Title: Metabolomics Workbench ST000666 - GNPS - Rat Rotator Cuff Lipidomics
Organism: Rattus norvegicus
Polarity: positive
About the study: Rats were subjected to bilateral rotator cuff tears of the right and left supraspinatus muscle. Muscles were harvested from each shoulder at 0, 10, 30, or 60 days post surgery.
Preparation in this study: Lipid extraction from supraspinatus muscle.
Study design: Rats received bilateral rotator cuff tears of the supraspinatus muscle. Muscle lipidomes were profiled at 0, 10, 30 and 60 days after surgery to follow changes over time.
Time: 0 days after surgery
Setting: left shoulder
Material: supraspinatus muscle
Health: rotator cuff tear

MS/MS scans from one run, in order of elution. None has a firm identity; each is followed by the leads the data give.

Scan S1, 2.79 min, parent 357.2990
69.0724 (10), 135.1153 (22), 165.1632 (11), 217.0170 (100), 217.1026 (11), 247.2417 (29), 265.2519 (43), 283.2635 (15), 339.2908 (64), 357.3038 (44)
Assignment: Composition C21H41O4+; not identified further. Class: Glycerolipids. Confidence 0.99.
Peak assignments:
  357.3038 C21H41O4+ precursor
  339.2908 C21H39O3+ (loss of H2O)
  283.2635 C18H35O2+ (loss of C3H6O2)
  265.2519 C18H33O+ (loss of C3H8O3)
  247.2417 C18H31+
  165.1632 C12H21+

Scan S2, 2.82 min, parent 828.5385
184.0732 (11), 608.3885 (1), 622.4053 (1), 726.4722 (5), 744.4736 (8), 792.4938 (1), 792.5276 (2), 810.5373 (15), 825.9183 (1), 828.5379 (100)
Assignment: Best ion formula, uncertain: C44H79NO11P+. Confidence 0.55.
Peak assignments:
  828.5379 C44H79NO11P+ precursor
  744.4736 C43H69O8P+•
  726.4722 C39H69NO9P+
  622.4053 C31H61NO9P+
Chance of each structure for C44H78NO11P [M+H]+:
  CCCCCC=CCC1C(=CC2OC2CCCC(=O)OC(COC(=O)CCCCCCCCCCCCCCC)COP(=O)([O-])OCC[N+](C)(C)C)C(=O)CC1O 0.25
  CCC=CCC(O)C=CC1C2CC(OO2)C1CC=CCCCC(=O)OC(COC(=O)CCCCCCCCCCCCCCC)COP(=O)([O-])OCC[N+](C)(C)C 0.05
  not listed 0.70

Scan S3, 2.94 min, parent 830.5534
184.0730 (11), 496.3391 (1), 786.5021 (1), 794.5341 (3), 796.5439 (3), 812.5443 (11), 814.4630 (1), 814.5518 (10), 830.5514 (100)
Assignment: Best ion formula, uncertain: C44H81NO11P+. This scan alone may not settle the call. Confidence 0.87.
Peak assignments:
  830.5514 C44H81NO11P+ precursor
  812.5443 C44H79NO10P+ (loss of H2O)
  794.5341 C44H77NO9P+ (loss of 2 H2O)
  496.3391 C24H51NO7P+

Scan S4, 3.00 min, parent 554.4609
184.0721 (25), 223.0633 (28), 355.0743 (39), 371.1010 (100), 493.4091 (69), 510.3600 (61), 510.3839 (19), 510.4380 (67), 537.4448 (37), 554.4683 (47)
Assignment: Best ion formula, uncertain: C29H64NO8+. This scan alone may not settle the call.

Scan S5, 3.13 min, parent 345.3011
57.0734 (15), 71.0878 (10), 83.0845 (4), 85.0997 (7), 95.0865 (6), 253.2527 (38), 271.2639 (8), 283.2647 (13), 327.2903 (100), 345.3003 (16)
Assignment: Tentatively the lipid MG 17:0 (C20H40O4, [M+H]+). Confidence 0.62.
Peak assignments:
  345.3003 C20H41O4+ precursor
  327.2903 C20H39O3+ (loss of H2O)
  283.2647 C18H35O2+ (loss of C2H6O2)
  271.2639 C17H35O2+ (loss of C3H6O2)
  253.2527 C17H33O+ (loss of C3H8O3)
  95.0865 C7H11+

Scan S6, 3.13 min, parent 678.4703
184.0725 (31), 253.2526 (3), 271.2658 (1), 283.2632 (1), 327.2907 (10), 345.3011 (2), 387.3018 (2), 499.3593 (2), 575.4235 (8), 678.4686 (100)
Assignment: Tentatively the lipid PC 27:1;O (C35H68NO9P, [M+H]+). This scan alone may not settle the call. Confidence 0.61.
Peak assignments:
  678.4686 C35H69NO9P+ precursor
  387.3018 C22H44O3P+
  345.3011 C20H41O4+
  327.2907 C20H39O3+
  253.2526 C17H33O+

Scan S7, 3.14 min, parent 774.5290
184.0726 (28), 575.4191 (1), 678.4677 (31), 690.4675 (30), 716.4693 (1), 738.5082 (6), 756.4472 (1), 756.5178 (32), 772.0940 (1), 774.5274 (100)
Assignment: Losses from the precursor: H2O to 756.5178, 2 H2O to 738.5082.

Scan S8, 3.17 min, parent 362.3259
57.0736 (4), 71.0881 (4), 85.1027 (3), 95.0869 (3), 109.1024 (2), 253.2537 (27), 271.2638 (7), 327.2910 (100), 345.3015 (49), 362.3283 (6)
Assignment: Probably MG 17:0, C20H40O4, as [M+NH4]+. Confidence 0.83.
Peak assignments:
  362.3283 C20H44NO4+ precursor
  345.3015 C20H41O4+ (loss of NH3)
  327.2910 C20H39O3+ (loss of H2O + NH3)
  271.2638 C17H35O2+ (loss of C3H9NO2)
  253.2537 C17H33O+

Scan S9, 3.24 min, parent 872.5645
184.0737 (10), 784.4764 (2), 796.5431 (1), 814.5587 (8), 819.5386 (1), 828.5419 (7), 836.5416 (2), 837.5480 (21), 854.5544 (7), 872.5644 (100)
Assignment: Best ion formula, uncertain: C46H83NO12P+. Confidence 0.83.
Peak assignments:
  872.5644 C46H83NO12P+ precursor
  854.5544 C46H81NO11P+ (loss of H2O)
  837.5480 C46H80NO10P+•
  836.5416 C46H79NO10P+ (loss of 2 H2O)
  828.5419 C44H79NO11P+ (loss of C2H4O)
  819.5386 C43H80O12P+ (loss of C3H3N)
  814.5587 C44H81NO10P+ (loss of C2H2O2)
  784.4764 C41H71NO11P+ (loss of C5H12O)
Chance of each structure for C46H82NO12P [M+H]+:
  CCC=CCC(O)C=CC1OC(O)CC(O)C1CC=CCCCC(=O)OC(COC(=O)CCCCCCCC=CCCCCCCCC)COP(=O)([O-])OCC[N+](C)(C)C 0.26
  CCCCCCCCC=CCCCCCCCC(=O)OCC(COP(=O)([O-])OCC[N+](C)(C)C)OC(=O)CCCC=CCC1C2CC(OO2)C1C=CC(CCCCC)OO 0.11
  CCCCCC=CCC=CCCCCCCCC(=O)OC(COC(=O)CCCCC(=O)CC1C(O)CC(O)C1C=CC(O)CCCCC)COP(=O)([O-])OCC[N+](C)(C)C 0.09
  CCCCCC=CCC=CCCCCCCCC(=O)OCC(COP(=O)([O-])OCC[N+](C)(C)C)OC(=O)CCCC=CCC1C(O)CC(O)OC1C=CC(O)CCCCC 0.07
  CCCCCC=CCC=CCCCCCCCC(=O)OCC(COP(=O)([O-])OCC[N+](C)(C)C)OC(=O)CCCCC(=O)CC1C(O)CC(O)C1C=CC(O)CCCCC 0.07
  not listed 0.40

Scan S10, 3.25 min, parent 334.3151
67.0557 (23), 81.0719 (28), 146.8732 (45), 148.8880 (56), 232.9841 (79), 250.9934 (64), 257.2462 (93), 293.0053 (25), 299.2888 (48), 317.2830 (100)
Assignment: No confident match or formula.

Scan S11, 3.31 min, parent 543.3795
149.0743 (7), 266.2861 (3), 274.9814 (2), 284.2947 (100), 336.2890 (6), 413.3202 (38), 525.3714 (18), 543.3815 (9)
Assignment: Ion C29H55N2O5S+, likely [M+H]+ of C29H54N2O5S; structure open. Class: Fatty Acyls. This scan alone may not settle the call. Confidence 0.85.
Peak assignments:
  543.3815 C29H55N2O5S+ precursor
  525.3714 C29H53N2O4S+ (loss of H2O)
  413.3202 C23H45N2O2S+
  336.2890 C21H38NO2+
  284.2947 C18H38NO+
  149.0743 C5H13N2OS+
Chance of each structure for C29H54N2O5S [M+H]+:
  CCCCCCCCC=CCCCCCCCC(=O)SCCNC(=O)CCNC(=O)C(O)C(C)(C)CO (in silico) 0.14
  not listed 0.86

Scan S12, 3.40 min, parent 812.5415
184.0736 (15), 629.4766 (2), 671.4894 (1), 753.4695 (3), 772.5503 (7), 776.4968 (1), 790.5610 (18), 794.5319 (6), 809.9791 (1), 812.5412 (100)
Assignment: Best ion formula, uncertain: C42H80NNaO10P+. Another ion of the same compound would help confirm this. Confidence 0.70.
Peak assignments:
  812.5412 C42H80NNaO10P+ precursor
  794.5319 C42H78NNaO9P+ (loss of H2O)
  753.4695 C39H71NaO10P+ (loss of C3H9N)

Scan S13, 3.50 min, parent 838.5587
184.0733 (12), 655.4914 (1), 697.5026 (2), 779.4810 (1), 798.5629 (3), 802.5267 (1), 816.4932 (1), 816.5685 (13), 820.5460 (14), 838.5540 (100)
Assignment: Probably PC 38:6;O2, C46H80NO10P, as [M+H]+. Confidence 0.71.
Peak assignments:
  838.5540 C46H81NO10P+ precursor
  820.5460 C46H79NO9P+ (loss of H2O)

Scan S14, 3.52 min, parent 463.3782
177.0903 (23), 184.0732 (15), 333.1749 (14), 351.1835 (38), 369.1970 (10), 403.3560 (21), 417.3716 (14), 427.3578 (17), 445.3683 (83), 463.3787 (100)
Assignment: Ion C29H51O4+, likely [M+H]+ of C29H50O4; structure open. Confidence 0.83.
Peak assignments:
  463.3787 C29H51O4+ precursor
  445.3683 C29H49O3+ (loss of H2O)
  427.3578 C29H47O2+ (loss of 2 H2O)
  417.3716 C28H49O2+ (loss of CH2O2)
  403.3560 C27H47O2+ (loss of C2H4O2)
  177.0903 C11H13O2+
Chance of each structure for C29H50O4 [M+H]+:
  CC1=C(C)C(=O)C2(CCC(C)(O)CCCC(C)CCCC(C)CCCC(C)C)OC2(C)C1=O 0.12
  Alpha-Tocospiro A, CC(=O)C1(O)C(C)=C(C)C(=O)C12CCC(C)(CCCC(C)CCCC(C)CCCC(C)C)O2 0.11
  CC1=C(CCC(C)(O)CCCC(C)CCCC(C)CCCC(C)C)C(=O)C2(C)OC2(C)C1=O 0.11
  CC(=O)C12OC(C)(CCCC(C)CCCC(C)CCCC(C)C)CCC1(O)C(=O)C(C)=C2C 0.05
  CC1=C2CCC(C)(CCCC(C)CCCC(C)CCCC(C)C)OC23OC3(C)C(C)(O)C1=O 0.03
  not listed 0.58

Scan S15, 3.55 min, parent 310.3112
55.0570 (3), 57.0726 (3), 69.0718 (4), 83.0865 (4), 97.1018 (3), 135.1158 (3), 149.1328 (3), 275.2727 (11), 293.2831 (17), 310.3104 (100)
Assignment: Best ion formula, uncertain: C20H40NO+. Confidence 0.80.
Peak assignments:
  310.3104 C20H40NO+ precursor
  293.2831 C20H37O+ (loss of NH3)
  275.2727 C20H35+ (loss of H2O + NH3)
  149.1328 C11H17+
  97.1018 C7H13+
  83.0865 C6H11+

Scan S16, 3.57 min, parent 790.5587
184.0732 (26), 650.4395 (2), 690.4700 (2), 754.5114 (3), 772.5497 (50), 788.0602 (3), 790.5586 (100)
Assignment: Best ion formula, uncertain: C42H81NO10P+. Class: Glycerophospholipids. Confidence 0.90.
Peak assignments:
  790.5586 C42H81NO10P+ precursor
  772.5497 C42H79NO9P+ (loss of H2O)
  690.4700 C36H69NO9P+

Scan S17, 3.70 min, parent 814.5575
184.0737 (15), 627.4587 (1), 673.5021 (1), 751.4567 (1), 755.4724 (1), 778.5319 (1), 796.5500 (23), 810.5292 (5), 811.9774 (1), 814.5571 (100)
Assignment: Best ion formula, uncertain: C44H81NO10P+. Class: Glycerophospholipids. Confidence 0.83.
Peak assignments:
  814.5571 C44H81NO10P+ precursor
  796.5500 C44H79NO9P+ (loss of H2O)
  627.4587 C32H68O9P+

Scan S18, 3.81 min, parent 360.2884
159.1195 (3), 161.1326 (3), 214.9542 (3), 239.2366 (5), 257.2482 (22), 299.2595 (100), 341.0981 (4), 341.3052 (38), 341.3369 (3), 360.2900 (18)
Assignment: Best ion formula, uncertain: C23H38NO2+. Confidence 0.80.
Peak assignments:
  360.2900 C23H38NO2+ precursor
  299.2595 C21H33N+•
  257.2482 C16H33O2+
  239.2366 C16H31O+
Chance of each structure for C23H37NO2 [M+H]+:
  CC(=O)C1C(N(C)C)CC2C3CC=C4CC(O)CCC4(C)C3CCC21C 0.22
  not listed 0.78

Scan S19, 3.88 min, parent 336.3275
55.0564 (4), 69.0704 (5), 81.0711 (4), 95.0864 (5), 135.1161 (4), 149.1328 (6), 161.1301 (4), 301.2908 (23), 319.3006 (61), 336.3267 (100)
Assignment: Best ion formula, uncertain: C22H42NO+. This scan alone may not settle the call. Confidence 0.68.
Peak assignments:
  336.3267 C22H42NO+ precursor
  319.3006 C22H39O+ (loss of NH3)
  301.2908 C22H37+ (loss of H2O + NH3)
  149.1328 C11H17+
  135.1161 C10H15+
  95.0864 C7H11+
  69.0704 C5H9+

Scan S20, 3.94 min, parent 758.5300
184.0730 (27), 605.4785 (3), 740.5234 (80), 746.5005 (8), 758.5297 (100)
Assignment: Best ion formula, uncertain: C41H77NO9P+. Another ion of the same compound would help confirm this. Confidence 0.64.
Peak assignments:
  758.5297 C41H77NO9P+ precursor
  740.5234 C41H75NO8P+ (loss of H2O)

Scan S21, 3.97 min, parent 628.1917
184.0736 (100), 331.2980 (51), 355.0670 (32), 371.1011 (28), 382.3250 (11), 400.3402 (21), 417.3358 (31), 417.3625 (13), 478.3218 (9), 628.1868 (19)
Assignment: Reads as siloxane background ion. This scan alone may not settle the call. Confidence 0.93.

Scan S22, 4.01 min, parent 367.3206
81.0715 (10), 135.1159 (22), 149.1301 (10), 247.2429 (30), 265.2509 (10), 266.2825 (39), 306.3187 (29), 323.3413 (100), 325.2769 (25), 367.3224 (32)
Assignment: Best ion formula, uncertain: C23H43O3+. This scan alone may not settle the call.

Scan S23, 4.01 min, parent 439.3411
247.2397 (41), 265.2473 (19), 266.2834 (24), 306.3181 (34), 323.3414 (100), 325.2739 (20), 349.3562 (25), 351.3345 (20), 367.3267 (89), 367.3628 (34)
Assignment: Composition C26H47O5+; not identified further. This scan alone may not settle the call. Much of the strong signal is not assigned to this ion.

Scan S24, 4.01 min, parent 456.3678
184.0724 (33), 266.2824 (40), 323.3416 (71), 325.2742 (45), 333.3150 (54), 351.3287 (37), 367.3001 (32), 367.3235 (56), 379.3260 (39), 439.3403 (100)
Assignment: No confident match or formula.

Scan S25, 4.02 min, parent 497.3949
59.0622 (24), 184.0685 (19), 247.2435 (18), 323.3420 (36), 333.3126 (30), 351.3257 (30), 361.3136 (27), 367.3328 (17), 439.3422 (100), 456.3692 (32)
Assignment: Formula candidates: C28H53N2O5+ (score 0.16, explains 63%).

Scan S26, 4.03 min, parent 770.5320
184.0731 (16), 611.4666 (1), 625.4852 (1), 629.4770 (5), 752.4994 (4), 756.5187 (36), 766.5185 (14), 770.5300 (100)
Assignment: Probably PC 34:4;O, C42H76NO9P, as [M+H]+. Confidence 0.72.
Peak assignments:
  770.5300 C42H77NO9P+ precursor
  756.5187 C41H75NO9P+ (loss of CH2)
  752.4994 C42H73O9P+•

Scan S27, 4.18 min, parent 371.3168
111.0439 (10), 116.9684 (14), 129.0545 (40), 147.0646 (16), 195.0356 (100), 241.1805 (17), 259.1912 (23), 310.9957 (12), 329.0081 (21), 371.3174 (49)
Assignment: [M+H]+ of C22H42O4, probably Di(2-ethylhexyl) adipate, CCCCC(CC)COC(=O)CCCCC(=O)OCC(CC)CCCC.

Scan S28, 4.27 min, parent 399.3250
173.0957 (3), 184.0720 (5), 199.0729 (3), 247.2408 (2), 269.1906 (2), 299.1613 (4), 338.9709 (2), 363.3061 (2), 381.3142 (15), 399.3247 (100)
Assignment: Losses from the precursor: H2O to 381.3142, 2 H2O to 363.3061.

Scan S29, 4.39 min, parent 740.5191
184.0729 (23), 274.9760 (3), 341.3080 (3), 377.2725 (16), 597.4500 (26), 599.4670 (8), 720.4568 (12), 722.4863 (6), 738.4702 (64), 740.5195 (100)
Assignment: Best ion formula, uncertain: C41H75NO8P+.

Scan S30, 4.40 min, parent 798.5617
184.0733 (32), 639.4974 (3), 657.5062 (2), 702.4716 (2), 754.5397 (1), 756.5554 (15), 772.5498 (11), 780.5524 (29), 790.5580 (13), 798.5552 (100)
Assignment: Losses from the precursor: H2O to 780.5524, C2H2O to 756.5554.

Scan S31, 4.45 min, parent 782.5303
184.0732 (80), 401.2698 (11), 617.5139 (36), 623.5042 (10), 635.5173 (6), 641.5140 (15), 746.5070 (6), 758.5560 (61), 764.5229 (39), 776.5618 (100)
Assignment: Best ion formula, uncertain: C43H77NO9P+. Confidence 0.71.
Peak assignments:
  764.5229 C43H75NO8P+ (loss of H2O)
  641.5140 C41H69O5+
  635.5173 C39H72O4P+
  617.5139 C39H69O5+
  401.2698 C25H37O4+

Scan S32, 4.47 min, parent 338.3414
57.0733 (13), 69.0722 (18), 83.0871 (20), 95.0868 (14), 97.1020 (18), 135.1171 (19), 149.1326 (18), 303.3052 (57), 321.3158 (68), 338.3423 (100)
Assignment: Tentatively the lipid FA 22:1 amide (C22H43NO, [M+H]+). Confidence 0.51.
Peak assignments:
  338.3423 C22H44NO+ precursor
  321.3158 C22H41O+ (loss of NH3)
  303.3052 C22H39+ (loss of H2O + NH3)
  149.1326 C11H17+
  135.1171 C10H15+
  97.1020 C7H13+

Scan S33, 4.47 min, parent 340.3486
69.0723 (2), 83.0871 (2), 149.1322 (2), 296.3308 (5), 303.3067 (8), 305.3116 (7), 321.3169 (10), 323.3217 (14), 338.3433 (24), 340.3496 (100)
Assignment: Tentatively the lipid FA 22:1 amide (C22H43NO, [M+H]+). What was isolated is the M+2 isotope of that ion. Confidence 0.53.

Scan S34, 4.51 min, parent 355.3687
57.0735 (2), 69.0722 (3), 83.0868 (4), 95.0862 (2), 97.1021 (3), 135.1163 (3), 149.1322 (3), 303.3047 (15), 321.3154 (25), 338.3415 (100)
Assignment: Best ion formula, uncertain: C22H47N2O+. Confidence 0.81.
Peak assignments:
  338.3415 C22H44NO+ (loss of NH3)
